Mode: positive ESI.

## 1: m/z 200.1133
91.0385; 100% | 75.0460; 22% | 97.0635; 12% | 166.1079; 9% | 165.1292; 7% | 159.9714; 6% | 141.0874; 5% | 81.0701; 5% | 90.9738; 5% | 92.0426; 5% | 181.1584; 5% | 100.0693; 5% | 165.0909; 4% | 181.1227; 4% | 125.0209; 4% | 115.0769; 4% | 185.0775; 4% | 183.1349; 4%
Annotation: Ion C6H18NO6+, likely [M+NH4]+ of C6H14O6; structure open. A better scan would help confirm this. Estimated probability 0.89. Eluted at 2.1 min.
Peak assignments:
- 91.0385: C3H7O3+ (C3H11NO3 lost)

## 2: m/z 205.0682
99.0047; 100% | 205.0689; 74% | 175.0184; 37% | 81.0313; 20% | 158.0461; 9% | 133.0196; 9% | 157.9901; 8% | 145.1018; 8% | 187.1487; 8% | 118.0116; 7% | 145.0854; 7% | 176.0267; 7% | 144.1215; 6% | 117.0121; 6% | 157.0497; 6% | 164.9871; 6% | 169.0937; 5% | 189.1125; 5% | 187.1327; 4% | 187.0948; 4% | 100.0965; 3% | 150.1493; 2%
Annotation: Tentative composition C6H14NaO6+. A better scan would help confirm this. Estimated probability 0.80. Eluted at 1.8 min.
Peak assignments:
- 81.0313: C3H6NaO+ (C3H8O5 lost)
- 99.0047: C2H4NaO3+ (C4H10O3 lost)
- 205.0689: C6H14NaO6+ precursor

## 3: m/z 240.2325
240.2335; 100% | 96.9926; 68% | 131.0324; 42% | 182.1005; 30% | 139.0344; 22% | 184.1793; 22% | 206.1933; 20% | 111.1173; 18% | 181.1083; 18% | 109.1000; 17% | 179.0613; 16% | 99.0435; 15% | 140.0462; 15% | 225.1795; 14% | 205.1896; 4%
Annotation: Tentative composition C15H30NO+. A better scan would help confirm this. Much of the strong signal is not assigned to this ion. Eluted at 1.2 min.

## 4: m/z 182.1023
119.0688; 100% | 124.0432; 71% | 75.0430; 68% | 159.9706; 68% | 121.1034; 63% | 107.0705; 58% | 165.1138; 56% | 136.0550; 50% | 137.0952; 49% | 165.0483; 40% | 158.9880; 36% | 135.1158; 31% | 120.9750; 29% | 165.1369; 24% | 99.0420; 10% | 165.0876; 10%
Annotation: Tentative composition C6H16NO5+. This ion alone may not settle the call. Eluted at 1.0 min.

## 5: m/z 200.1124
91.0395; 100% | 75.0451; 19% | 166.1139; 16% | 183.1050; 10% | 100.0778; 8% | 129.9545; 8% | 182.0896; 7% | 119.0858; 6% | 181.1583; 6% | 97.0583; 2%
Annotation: Tentative composition C6H18NO6+. A better scan would help confirm this. Estimated probability 0.73. Eluted at 2.0 min.
Peak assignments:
- 75.0451: C3H7O2+ (C3H11NO4 lost)
- 91.0395: C3H7O3+ (C3H11NO3 lost)

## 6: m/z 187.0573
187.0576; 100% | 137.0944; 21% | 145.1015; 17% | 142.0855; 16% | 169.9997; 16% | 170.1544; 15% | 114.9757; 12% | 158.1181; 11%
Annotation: Tentative composition C6H12NaO5+. This ion alone may not settle the call. Eluted at 1.3 min.

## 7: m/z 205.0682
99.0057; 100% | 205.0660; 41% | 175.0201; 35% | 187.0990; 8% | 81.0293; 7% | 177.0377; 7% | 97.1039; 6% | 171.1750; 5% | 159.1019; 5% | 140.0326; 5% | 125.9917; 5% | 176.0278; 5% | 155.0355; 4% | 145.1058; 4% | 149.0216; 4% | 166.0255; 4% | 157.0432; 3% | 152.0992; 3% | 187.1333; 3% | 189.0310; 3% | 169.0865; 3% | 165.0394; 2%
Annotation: Tentative composition C6H14NaO6+. This ion alone may not settle the call. Estimated probability 0.69. Eluted at 1.9 min.
Peak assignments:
- 99.0057: C2H4NaO3+ (C4H10O3 lost)
- 175.0201: C4H8NaO6+ (C2H6 lost)
- 177.0377: C4H10NaO6+ (C2H4 lost)
- 205.0660: C6H14NaO6+ precursor

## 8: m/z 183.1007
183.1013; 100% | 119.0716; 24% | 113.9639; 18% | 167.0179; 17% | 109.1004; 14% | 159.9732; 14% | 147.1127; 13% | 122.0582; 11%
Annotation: Tentative composition C10H15O3+. A better scan would help confirm this. Eluted at 2.0 min.

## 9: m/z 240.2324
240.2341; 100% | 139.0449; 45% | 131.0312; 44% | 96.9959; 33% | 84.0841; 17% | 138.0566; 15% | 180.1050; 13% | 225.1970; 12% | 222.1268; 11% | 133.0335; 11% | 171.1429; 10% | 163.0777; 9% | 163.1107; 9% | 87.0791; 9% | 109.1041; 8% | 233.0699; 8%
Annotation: Tentative composition C15H30NO+. A better scan would help confirm this. Much of the strong signal is not assigned to this ion. Eluted at 1.5 min.

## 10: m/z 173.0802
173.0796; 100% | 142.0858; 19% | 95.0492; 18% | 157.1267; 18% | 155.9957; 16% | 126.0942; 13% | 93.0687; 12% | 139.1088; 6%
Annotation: Tentative composition C8H13O4+. Eluted at 1.1 min.

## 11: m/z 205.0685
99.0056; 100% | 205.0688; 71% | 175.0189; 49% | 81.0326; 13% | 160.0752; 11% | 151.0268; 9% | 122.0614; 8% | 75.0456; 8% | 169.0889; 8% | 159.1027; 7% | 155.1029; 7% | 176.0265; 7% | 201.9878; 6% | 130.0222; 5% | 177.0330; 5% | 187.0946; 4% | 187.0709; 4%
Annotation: Ion C6H14NaO6+, likely [M+Na]+ of C6H14O6; structure open. This ion alone may not settle the call. Estimated probability 0.83. Eluted at 2.0 min.
Peak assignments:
- 81.0326: C5H5O+ (CH9NaO5 lost)
- 99.0056: C2H4NaO3+ (C4H10O3 lost)
- 205.0688: C6H14NaO6+ precursor

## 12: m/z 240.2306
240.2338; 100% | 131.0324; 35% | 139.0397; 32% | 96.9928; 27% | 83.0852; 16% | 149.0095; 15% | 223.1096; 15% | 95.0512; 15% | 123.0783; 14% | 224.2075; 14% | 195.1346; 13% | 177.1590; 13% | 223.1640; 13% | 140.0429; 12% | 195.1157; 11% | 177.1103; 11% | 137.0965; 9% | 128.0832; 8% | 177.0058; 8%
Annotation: Tentative composition C15H30NO+. A better scan would help confirm this. Much of the strong signal is not assigned to this ion. Eluted at 1.4 min.

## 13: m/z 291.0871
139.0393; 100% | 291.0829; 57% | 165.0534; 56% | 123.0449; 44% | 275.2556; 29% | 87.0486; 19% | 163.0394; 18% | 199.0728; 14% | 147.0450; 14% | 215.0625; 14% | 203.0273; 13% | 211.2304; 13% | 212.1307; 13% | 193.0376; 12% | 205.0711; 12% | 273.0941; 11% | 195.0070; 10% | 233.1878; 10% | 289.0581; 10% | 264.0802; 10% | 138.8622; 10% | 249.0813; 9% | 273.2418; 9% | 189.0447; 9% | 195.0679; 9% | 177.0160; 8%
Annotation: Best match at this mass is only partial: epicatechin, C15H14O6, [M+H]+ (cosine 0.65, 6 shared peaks). No formula scored well. Low-mass fragments fit 123.0449 C7H7O2+. Eluted at 2.0 min.

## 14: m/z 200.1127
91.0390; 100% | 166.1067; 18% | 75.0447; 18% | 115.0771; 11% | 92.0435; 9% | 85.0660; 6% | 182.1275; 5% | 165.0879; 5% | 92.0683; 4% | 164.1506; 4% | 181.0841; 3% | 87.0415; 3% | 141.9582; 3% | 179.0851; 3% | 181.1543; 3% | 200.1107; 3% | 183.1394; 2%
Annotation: Ion C6H18NO6+, likely [M+NH4]+ of C6H14O6; structure open. A better scan would help confirm this. Estimated probability 0.87. Eluted at 1.5 min.
Chance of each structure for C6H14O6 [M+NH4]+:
- 2-hydroperoxy-2-(2-hydroperoxypropan-2-ylperoxy)propane, CC(C)(OO)OOC(C)(C)OO, p=0.13
- 1-hydroperoxy-1-(1-hydroperoxypropylperoxy)propane, CCC(OO)OOC(CC)OO, p=0.06
- dimethoxymethylperoxy(dimethoxy)methane, COC(OC)OOC(OC)OC, p=0.05
- not listed, p=0.76
Peak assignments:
- 75.0447: C3H7O2+ (C3H11NO4 lost)
- 85.0660: C5H9O+ (CH9NO5 lost)
- 91.0390: C3H7O3+ (C3H11NO3 lost)
- 200.1107: C6H18NO6+ precursor

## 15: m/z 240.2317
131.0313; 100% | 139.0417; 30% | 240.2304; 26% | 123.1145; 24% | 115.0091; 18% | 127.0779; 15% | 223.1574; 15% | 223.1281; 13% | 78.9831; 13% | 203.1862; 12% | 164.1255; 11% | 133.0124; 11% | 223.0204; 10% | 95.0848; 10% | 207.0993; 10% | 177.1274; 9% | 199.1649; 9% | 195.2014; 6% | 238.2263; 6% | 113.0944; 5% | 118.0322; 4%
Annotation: Tentative composition C15H30NO+. A better scan would help confirm this. Much of the strong signal is not assigned to this ion. Eluted at 1.7 min.

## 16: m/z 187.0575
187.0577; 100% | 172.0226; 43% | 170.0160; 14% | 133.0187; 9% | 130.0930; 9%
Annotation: Tentative composition C6H12NaO5+. This ion alone may not settle the call. Eluted at 1.9 min.

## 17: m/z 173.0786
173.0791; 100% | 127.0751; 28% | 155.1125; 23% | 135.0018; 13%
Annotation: Tentative composition C6H14NaO4+. A better scan would help confirm this. Eluted at 1.5 min.

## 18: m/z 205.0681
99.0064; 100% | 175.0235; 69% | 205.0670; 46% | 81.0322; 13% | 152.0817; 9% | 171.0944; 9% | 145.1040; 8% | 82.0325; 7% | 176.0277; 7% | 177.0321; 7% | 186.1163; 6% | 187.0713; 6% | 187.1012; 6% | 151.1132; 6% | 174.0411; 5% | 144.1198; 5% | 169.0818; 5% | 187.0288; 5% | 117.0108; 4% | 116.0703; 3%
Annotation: Ion C6H14NaO6+, likely [M+Na]+ of C6H14O6; structure open. This ion alone may not settle the call. Estimated probability 0.86. Eluted at 2.0 min.

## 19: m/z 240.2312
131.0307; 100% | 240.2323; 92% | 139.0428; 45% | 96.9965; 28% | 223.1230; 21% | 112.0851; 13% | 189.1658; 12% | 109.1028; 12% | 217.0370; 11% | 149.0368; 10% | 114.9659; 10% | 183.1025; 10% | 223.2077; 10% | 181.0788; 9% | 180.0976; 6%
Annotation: Tentative composition C15H30NO+. A better scan would help confirm this. Much of the strong signal is not assigned to this ion. Eluted at 1.9 min.

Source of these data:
Instrument: maXis
Run type: blank
Data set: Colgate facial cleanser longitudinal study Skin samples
